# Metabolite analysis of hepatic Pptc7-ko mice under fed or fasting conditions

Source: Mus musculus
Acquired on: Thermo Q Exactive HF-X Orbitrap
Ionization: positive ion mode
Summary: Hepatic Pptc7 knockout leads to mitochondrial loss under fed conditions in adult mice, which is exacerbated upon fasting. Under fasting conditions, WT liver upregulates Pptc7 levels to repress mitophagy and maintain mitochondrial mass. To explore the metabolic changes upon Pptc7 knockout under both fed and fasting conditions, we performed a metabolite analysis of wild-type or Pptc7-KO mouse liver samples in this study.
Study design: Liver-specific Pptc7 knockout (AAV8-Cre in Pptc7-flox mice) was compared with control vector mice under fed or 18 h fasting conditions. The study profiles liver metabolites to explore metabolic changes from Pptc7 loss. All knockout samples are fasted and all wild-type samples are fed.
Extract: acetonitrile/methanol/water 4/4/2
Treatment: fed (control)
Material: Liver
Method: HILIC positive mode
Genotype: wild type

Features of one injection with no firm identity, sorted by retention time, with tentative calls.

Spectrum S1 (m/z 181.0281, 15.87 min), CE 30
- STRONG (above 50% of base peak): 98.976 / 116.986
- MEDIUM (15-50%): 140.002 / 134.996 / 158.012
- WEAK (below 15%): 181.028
Probably not a sample metabolite as such: calcium adduct ion, CaC6H9N2O2+. Confidence 0.89.

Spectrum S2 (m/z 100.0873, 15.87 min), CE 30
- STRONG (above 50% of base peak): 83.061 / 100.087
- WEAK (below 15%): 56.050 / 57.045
Assigned ions: 83.061 C4H7N2+, 56.050 C3H6N+. Likely formula C4H9N3 ([M+H]+, ion C4H10N3+). Confidence 0.80.

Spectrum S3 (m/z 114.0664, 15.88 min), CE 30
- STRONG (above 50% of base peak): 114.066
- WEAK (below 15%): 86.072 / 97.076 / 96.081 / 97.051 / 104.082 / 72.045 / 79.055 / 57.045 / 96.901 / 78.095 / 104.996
Peaks explained: 86.072 C3H8N3+, 72.045 C3H6NO+. [M+H]+ of C4H7N3O; a weak lead is Creatinine, CN1CC(=O)NC1=N or something close to it. Class: Carboxylic acids and derivatives. Confidence 0.52.
Ranked candidates: Creatinine, CN1CC(=O)NC1=N as [M+H]+ (0.37); Creatine, CN(CC(=O)O)C(=N)N as [M+H-H2O]+ (0.07); something else (0.56)

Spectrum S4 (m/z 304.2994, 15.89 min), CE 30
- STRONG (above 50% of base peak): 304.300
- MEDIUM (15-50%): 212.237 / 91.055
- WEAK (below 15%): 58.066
Fragments: 212.237 C14H30N+, 91.055 C7H7+. [M]+ of C21H38N; a weak lead is Benzododecinium, CCCCCCCCCCCC[N+](C)(C)Cc1ccccc1 or something close to it. Class: Benzene and substituted derivatives. Confidence 0.53.
Ranked candidates for C21H38N [M]+: Benzododecinium, CCCCCCCCCCCC[N+](C)(C)Cc1ccccc1 (0.53); something else (0.47)

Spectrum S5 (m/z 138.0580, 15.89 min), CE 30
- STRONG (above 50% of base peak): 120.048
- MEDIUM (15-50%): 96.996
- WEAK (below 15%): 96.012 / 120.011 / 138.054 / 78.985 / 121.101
Candidate ion formulas, none certain: C4H12NO2S+ (score 0.82, explains 58%). If right, neutral C4H11NO2S, [M+H]+. Under C4H12NO2S+: assigned ions: 120.048 C4H10NOS+, 96.012 CH6NO2S+, 78.985 CH3O2S+. Losses from the precursor: H2O to 120.048.

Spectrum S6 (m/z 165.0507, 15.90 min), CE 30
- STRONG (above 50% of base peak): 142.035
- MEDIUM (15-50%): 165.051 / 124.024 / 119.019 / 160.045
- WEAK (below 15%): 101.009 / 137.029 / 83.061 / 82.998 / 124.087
Probably not a sample metabolite as such: magnesium adduct ion, MgC6H9N2O2+. Confidence 0.94.

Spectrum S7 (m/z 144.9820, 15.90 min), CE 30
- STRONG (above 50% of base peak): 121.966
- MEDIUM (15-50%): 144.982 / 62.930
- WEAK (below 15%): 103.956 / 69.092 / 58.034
Likely inorganic or metal-containing ion. Confidence 0.80.

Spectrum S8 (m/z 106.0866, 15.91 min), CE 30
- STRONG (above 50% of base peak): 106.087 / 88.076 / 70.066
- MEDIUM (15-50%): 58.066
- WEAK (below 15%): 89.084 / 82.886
Fragments: 88.076 C4H10NO+, 70.066 C4H8N+, 58.066 C3H8N+. [M+H]+ of C4H11NO2; best candidate, uncertain: Diethanolamine, OCCNCCO. Confidence 0.62.
Ranked candidates for C4H11NO2 [M+H]+: Diethanolamine, OCCNCCO (0.62); something else (0.38)

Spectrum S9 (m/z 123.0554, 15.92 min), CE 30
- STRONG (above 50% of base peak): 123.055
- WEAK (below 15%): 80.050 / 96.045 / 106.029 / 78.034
Fragment formulas: 96.045 C5H6NO+, 80.050 C5H6N+. [M+H]+ of C6H6N2O; best candidate, uncertain: Nicotinamide, NC(=O)c1cccnc1. Confidence 0.65.
Ranked candidates for C6H6N2O [M+H]+: Nicotinamide, NC(=O)c1cccnc1 (0.65); something else (0.35)

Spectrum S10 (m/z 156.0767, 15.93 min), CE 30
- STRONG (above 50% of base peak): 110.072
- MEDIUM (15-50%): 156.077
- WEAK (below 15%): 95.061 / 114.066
Assigned ions: 110.072 C5H8N3+, 95.061 C5H7N2+. [M+H]+ of C6H9N3O2, probably histidine, NC(Cc1c[nH]cn1)C(=O)O. Class: Carboxylic acids and derivatives. Confidence 0.90.
Ranked candidates for C6H9N3O2 [M+H]+: histidine, NC(Cc1c[nH]cn1)C(=O)O (0.90); something else (0.10)

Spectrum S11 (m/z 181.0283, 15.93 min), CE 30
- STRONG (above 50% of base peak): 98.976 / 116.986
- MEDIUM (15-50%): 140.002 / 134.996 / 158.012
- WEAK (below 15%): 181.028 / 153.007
Probably not a sample metabolite as such: calcium adduct ion, CaC6H9N2O2+. Confidence 0.89.

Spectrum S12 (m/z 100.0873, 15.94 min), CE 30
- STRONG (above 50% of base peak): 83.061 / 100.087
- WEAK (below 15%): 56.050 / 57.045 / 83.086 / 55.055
Fragments: 83.061 C4H7N2+, 56.050 C3H6N+. Likely formula C4H9N3 ([M+H]+, ion C4H10N3+). Confidence 0.80.

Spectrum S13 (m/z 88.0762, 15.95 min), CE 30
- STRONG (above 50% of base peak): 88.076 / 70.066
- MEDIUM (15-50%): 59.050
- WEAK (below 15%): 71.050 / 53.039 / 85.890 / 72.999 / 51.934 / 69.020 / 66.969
Main product ions: 70.066 C4H8N+, 59.050 C3H7O+. Likely formula C4H9NO ([M+H]+, ion C4H10NO+). Confidence 0.86.
Ranked candidates for C4H9NO [M+H]+: 3-aminobut-3-en-2-ol, C=C(N)C(C)O (0.12); 1-aminobut-3-en-1-ol, C=CCC(N)O (0.04); 2-methylazetidin-2-ol, CC1(O)CCN1 (0.04); something else (0.80)

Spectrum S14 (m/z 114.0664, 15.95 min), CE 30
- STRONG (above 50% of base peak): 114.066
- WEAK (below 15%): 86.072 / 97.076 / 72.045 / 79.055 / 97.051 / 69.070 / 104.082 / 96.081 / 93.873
Main product ions: 86.072 C3H8N3+, 72.045 C3H6NO+. [M+H]+ of C4H7N3O; a weak lead is Creatinine, CN1CC(=O)NC1=N or something close to it. Confidence 0.54.
Ranked candidates: Creatinine, CN1CC(=O)NC1=N as [M+H]+ (0.38); Creatine, CN(CC(=O)O)C(=N)N as [M+H-H2O]+ (0.07); something else (0.55)

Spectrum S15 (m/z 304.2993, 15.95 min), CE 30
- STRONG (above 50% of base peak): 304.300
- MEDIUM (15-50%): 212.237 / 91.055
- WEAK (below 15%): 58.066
Peaks explained: 212.237 C14H30N+, 91.055 C7H7+, 58.066 C3H8N+. [M]+ of C21H38N; a weak lead is Benzododecinium, CCCCCCCCCCCC[N+](C)(C)Cc1ccccc1 or something close to it. Class: Benzene and substituted derivatives. Confidence 0.53.
Ranked candidates for C21H38N [M]+: Benzododecinium, CCCCCCCCCCCC[N+](C)(C)Cc1ccccc1 (0.53); something else (0.47)

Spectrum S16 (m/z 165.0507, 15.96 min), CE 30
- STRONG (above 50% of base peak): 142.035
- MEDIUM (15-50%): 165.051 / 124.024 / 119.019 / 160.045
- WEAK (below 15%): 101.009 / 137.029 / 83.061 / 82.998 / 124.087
Probably not a sample metabolite as such: magnesium adduct ion, MgC6H9N2O2+. Confidence 0.94.

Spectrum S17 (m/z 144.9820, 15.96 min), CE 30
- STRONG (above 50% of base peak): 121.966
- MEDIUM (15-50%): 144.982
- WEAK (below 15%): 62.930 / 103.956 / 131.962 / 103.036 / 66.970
Likely inorganic or metal-containing ion. Confidence 0.80.

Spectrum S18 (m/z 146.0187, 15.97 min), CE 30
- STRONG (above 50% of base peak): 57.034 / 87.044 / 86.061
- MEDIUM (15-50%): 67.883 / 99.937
Unassigned.

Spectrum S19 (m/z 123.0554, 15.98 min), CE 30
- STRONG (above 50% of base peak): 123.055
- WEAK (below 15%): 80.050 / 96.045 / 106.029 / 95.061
Fragments: 106.029 C6H4NO+, 96.045 C5H6NO+, 80.050 C5H6N+. [M+H]+ of C6H6N2O, probably Nicotinamide, NC(=O)c1cccnc1. Class: Pyridines and derivatives. Confidence 0.73.
Ranked candidates for C6H6N2O [M+H]+: Nicotinamide, NC(=O)c1cccnc1 (0.73); something else (0.27)

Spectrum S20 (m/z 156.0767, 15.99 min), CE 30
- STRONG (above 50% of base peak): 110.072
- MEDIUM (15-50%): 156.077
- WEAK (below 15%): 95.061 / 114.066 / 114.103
Fragment formulas: 110.072 C5H8N3+, 95.061 C5H7N2+. [M+H]+ of C6H9N3O2, probably histidine, NC(Cc1c[nH]cn1)C(=O)O. Class: Carboxylic acids and derivatives. Confidence 0.90.
Ranked candidates for C6H9N3O2 [M+H]+: histidine, NC(Cc1c[nH]cn1)C(=O)O (0.90); something else (0.10)

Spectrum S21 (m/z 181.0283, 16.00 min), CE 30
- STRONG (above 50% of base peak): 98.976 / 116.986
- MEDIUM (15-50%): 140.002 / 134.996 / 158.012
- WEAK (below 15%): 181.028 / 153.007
Probably not a sample metabolite as such: calcium adduct ion, CaC6H9N2O2+. Confidence 0.89.

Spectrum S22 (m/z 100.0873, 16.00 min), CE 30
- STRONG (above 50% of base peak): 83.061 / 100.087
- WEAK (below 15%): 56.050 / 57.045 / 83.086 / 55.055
Losses from the precursor: NH3 to 83.061. Low-mass fragments fit 83.061 C4H7N2+.

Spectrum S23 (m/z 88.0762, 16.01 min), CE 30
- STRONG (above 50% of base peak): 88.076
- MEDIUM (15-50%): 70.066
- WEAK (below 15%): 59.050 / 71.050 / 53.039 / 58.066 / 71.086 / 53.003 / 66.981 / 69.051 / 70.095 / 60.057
Fragment formulas: 71.050 C4H7O+, 70.066 C4H8N+, 59.050 C3H7O+. Likely formula C4H9NO ([M+H]+, ion C4H10NO+). Confidence 0.86.
Ranked candidates for C4H9NO [M+H]+: 3-aminobut-3-en-2-ol, C=C(N)C(C)O (0.12); 1-aminobut-3-en-1-ol, C=CCC(N)O (0.04); 2-methylazetidin-2-ol, CC1(O)CCN1 (0.04); something else (0.80)

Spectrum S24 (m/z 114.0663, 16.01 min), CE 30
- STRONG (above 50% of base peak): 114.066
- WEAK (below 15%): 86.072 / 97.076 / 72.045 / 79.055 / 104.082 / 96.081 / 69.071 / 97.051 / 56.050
Fragments: 86.072 C3H8N3+, 72.045 C3H6NO+. [M+H]+ of C4H7N3O; a weak lead is Creatinine, CN1CC(=O)NC1=N or something close to it. Class: Carboxylic acids and derivatives. Confidence 0.53.
Ranked candidates: Creatinine, CN1CC(=O)NC1=N as [M+H]+ (0.38); Creatine, CN(CC(=O)O)C(=N)N as [M+H-H2O]+ (0.07); something else (0.55)

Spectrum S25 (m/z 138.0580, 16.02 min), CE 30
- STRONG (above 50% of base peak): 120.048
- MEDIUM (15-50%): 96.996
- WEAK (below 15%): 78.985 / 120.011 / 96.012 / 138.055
Candidate ion formulas, none certain: C4H12NO2S+ (score 0.82, explains 59%). If right, neutral C4H11NO2S, [M+H]+. Losses from the precursor: H2O to 120.048.
